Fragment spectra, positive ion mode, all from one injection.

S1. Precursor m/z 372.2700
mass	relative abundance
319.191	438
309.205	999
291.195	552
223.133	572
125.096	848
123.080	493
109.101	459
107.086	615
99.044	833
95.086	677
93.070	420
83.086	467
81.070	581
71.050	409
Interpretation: Low-mass fragments fit 109.101 C8H13+, 107.086 C8H11+, 95.086 C7H11+, 93.070 C7H9+, 83.086 C6H11+, 81.070 C6H9+, 71.050 C4H7O+. It comes off at 2.9 min.

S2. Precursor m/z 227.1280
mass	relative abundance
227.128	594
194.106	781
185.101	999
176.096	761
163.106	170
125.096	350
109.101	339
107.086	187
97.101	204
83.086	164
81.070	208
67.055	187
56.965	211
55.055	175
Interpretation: Ion formula C12H19O4+; adduct and structure open. A better scan would help confirm this. It comes off at 2.9 min.

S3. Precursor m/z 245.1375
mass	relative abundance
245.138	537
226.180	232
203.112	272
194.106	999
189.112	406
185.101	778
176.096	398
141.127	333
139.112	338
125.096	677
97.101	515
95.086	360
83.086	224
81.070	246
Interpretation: Ion formula probably C12H21O5+. Confidence 0.89. It comes off at 3.0 min.
Fragment ions: 81.070 C6H9+; 83.086 C6H11+; 95.086 C7H11+; 97.101 C7H13+; 125.096 C8H13O+; 139.112 C9H15O+; 141.127 C9H17O+; 189.112 C9H17O4+; 245.138 C12H21O5+ precursor

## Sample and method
Sample origin: Homo sapiens
Instrument: Q Exactive
Run details: material: oral cavity swab; extract: ethanol-water (9:1); method: C18 reverse phase, positive ESI, Q Exactive; time: day 8
